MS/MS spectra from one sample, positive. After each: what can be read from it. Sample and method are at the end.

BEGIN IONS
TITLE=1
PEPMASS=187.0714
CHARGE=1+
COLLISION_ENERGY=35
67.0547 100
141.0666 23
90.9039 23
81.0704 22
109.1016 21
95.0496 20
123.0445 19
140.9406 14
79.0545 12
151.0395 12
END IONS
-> Tentative composition C7H11N2O4+. Possibly formed in the source. Elutes at 4.9 min.
Assigned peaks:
  67.0547: C5H7+
  79.0545: C6H7+
  81.0704: C6H9+
  95.0496: C6H7O+ loss of CH4N2O3
  141.0666: C6H9N2O2+ loss of CH2O2

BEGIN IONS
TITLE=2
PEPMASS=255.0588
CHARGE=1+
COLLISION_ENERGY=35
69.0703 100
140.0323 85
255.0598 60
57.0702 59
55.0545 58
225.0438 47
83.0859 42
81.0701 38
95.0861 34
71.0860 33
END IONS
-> Small ions: 55.0545 C4H7+. The spectrum may be mixed. Elutes at 5.3 min.

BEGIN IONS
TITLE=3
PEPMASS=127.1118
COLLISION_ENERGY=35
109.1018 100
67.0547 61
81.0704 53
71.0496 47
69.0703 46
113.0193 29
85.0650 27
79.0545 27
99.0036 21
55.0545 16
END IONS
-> C8H15O+; most likely C8H14O as [M+H]+. No structure assigned. The spectrum may be mixed. Elutes at 6.4 min.
Assigned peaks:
  55.0545: C4H7+ loss of C4H8O
  67.0547: C5H7+ loss of C3H8O
  69.0703: C5H9+ loss of C3H6O
  71.0496: C4H7O+ loss of C4H8
  79.0545: C6H7+ loss of C2H8O
  81.0704: C6H9+ loss of C2H6O
  85.0650: C5H9O+ loss of C3H6
  109.1018: C8H13+ loss of H2O

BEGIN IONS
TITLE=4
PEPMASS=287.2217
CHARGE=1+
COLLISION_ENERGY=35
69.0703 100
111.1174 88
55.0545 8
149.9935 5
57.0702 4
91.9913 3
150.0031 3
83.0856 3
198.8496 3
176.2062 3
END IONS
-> Tentatively 2,2,4-Trimethyl-1,3-pentadienol diisobutyrate, CC(C)C(=O)OCC(C)(C)C(OC(=O)C(C)C)C(C)C (C16H30O4, [M+H]+). Likely class: Carboxylic acids and derivatives. Elutes at 7.5 min.
Assigned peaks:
  55.0545: C4H7+
  57.0702: C4H9+
  69.0703: C5H9+
  111.1174: C8H15+
Chance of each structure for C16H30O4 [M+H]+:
  2,2,4-Trimethyl-1,3-pentadienol diisobutyrate, CC(C)C(=O)OCC(C)(C)C(OC(=O)C(C)C)C(C)C (0.52)
  none of these (0.48)

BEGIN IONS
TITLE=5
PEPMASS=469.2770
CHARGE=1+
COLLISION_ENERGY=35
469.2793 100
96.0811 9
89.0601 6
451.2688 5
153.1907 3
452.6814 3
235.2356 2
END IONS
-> Tentatively O=C(O)CCCCCNc1nc(NCCCCCC(=O)O)nc(NCCCCCC(=O)O)n1 (C21H36N6O6, [M+H]+). Elutes at 8.4 min.
Assigned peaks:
  96.0811: C6H10N+
  451.2688: C21H35N6O5+ loss of H2O
  469.2793: precursor
Chance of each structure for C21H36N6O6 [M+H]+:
  O=C(O)CCCCCNc1nc(NCCCCCC(=O)O)nc(NCCCCCC(=O)O)n1 (0.65)
  none of these (0.35)

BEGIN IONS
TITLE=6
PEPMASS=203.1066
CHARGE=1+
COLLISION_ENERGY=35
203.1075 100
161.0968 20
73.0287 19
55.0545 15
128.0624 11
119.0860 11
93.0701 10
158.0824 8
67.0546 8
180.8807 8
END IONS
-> Tentative composition C13H15O2+. Elutes at 9.1 min.
Assigned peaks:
  55.0545: C4H7+
  67.0546: C5H7+
  73.0287: C3H5O2+
  93.0701: C7H9+
  119.0860: C9H11+ loss of C4H4O2
  128.0624: C10H8+•
  161.0968: C11H13O+ loss of C2H2O
  203.1075: precursor
Chance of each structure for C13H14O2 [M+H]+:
  2,4-dimethyltricyclo[6.2.1.02,7]undeca-4,9-diene-3,6-dione, CC1=CC(=O)C2C3C=CC(C3)C2(C)C1=O (0.08)
  CC(=O)c1ccc2c(c1)C=CC(C)(C)O2 (0.07)
  octadecanoyl-[ACP], C=C(C)C1Cc2cc(C(C)=O)ccc2O1 (0.07)
  none of these (0.78)

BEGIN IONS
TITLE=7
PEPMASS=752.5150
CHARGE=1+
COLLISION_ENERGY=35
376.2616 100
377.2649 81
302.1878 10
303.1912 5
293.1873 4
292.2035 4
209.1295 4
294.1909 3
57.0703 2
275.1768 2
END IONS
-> Tentative composition C42H67N6O6+. The selected precursor is its M+1 isotope peak. Elutes at 9.5 min.

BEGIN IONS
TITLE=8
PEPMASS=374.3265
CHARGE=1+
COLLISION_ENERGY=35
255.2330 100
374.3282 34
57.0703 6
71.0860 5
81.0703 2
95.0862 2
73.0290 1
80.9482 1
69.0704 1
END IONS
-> Tentative composition C21H44NO4+. Elutes at 9.9 min.
Assigned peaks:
  57.0703: C4H9+
  71.0860: C5H11+
  255.2330: C16H31O2+
  374.3282: precursor

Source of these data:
Organism: Vibrio cholerae
Acquired on: Thermo Fusion Orbitrap
Genotype: wild type
Strain: N16961 background
Method: rp pos
Material: bacterial cells
This injection: sample source: Bacterial origin
Project: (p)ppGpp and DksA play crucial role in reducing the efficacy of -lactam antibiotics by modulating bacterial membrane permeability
